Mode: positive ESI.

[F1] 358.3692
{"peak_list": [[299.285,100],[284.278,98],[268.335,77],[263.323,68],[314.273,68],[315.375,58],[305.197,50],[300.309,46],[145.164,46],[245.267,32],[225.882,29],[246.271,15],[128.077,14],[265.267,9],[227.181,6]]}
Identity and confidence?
Ion formula C22H48NO2+; adduct and structure open. Some main peaks are unassigned, so the spectrum may be mixed. RT 1363 s.

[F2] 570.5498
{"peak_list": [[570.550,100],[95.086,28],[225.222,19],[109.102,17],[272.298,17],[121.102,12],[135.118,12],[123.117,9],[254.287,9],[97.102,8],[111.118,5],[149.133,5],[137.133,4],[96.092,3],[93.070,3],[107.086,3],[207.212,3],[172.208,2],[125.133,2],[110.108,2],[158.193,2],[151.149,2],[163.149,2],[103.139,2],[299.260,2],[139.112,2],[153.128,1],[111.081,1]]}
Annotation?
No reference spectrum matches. Ranked ion formulas (unconfirmed): C35H72NO4+, score 0.17. Small ions: 149.133 C11H17+, 135.118 C10H15+, 123.117 C9H15+, 121.102 C9H13+, 111.118 C8H15+, 109.102 C8H13+, 97.102 C7H13+, 95.086 C7H11+. RT 1369 s.

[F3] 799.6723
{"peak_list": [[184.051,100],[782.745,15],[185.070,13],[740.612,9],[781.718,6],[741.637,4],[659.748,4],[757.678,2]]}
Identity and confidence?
Probably SM 41:2;O2, C46H91N2O6P, as [M+H]+. A better scan would help confirm this. (p = 0.83). RT 1371 s.

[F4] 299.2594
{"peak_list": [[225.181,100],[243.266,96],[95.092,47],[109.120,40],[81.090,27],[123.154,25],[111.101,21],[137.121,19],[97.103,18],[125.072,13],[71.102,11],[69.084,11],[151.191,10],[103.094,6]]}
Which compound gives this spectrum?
Ion formula C18H35O3+; adduct and structure open. A better scan would help confirm this. Some main peaks are unassigned, so the spectrum may be mixed. RT 1371 s.

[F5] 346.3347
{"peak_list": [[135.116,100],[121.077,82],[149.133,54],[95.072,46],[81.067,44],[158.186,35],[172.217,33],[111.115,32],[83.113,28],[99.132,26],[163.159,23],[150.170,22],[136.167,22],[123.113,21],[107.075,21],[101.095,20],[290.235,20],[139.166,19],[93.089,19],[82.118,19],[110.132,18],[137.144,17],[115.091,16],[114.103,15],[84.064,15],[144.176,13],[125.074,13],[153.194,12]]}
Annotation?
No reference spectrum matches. Formula: undetermined. Small ions: 144.176 C9H22N+, 121.077 C7H9N2+, 114.103 C5H12N3+. RT 1372 s.

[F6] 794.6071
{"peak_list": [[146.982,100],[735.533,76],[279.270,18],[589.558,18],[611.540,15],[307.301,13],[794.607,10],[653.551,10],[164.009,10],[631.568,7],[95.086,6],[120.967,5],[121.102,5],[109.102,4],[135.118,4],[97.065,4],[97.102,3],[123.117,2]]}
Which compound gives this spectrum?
Assigned ions: 735.533 C41H77NaO7P+, 146.982 C2H5NaO4P+. Tentatively the lipid PC O-36:2 (C44H86NO7P, [M+Na]+). (p = 0.64). RT 1372 s.

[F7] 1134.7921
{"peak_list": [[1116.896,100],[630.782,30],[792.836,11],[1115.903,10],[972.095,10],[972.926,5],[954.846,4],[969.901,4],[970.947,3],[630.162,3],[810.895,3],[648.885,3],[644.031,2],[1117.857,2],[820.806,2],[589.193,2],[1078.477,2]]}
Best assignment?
Ion formula probably C60H112NO18+. A better scan would help confirm this. RT 1373 s.

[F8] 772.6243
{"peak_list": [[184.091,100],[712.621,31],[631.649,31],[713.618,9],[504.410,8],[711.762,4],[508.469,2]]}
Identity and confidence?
Ion formula probably C44H87NO7P+. A better scan would help confirm this. Some main peaks are unassigned, so the spectrum may be mixed. RT 1377 s.

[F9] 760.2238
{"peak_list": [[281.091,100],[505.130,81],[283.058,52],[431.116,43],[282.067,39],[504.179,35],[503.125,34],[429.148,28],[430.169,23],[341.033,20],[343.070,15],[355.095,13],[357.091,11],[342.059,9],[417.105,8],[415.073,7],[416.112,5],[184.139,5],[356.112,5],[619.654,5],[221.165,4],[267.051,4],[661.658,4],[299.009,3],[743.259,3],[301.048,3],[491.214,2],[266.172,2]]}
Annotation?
Reads as siloxane background ion. A better scan would help confirm this. (p = 0.93). RT 1377 s.

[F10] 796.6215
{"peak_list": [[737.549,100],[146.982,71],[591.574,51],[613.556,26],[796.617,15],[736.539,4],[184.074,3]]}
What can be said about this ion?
Ion formula probably C44H88NNaO7P+. Class: Glycerophospholipids. (p = 0.80). RT 1380 s.

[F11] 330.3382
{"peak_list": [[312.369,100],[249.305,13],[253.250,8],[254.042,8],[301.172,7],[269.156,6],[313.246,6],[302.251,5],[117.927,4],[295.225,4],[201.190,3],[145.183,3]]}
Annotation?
Ion formula probably C20H44NO2+. Some main peaks are unassigned, so the spectrum may be mixed. RT 1383 s.

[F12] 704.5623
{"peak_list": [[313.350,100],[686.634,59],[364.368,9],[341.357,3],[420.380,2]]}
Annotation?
Ion formula probably C39H79NO7P+. A better scan would help confirm this. Some main peaks are unassigned, so the spectrum may be mixed. RT 1385 s.

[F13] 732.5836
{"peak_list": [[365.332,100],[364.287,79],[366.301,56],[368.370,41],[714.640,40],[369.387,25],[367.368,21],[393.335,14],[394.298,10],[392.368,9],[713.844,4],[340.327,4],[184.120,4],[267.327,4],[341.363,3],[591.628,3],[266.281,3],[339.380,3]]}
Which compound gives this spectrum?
Ion formula probably C41H81NO7P+. The selected precursor is its M+2 isotope peak. (p = 0.67). RT 1386 s.

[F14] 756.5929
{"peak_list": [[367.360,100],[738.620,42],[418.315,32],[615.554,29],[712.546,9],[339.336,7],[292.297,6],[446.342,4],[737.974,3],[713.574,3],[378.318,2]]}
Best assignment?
Ion formula probably C43H83NO7P+. (p = 0.51). RT 1387 s.

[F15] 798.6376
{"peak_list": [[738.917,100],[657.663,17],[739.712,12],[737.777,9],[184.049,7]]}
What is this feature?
Ion formula probably C46H89NO7P+. A better scan would help confirm this. Some main peaks are unassigned, so the spectrum may be mixed. RT 1387 s.

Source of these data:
Source: Homo sapiens
Instrument: LTQ Orbitrap Velos
Sample metadata: time: 48 h; material: cells; treatment: viral protein NSP11 plasmid; strain: HEK293T
Project: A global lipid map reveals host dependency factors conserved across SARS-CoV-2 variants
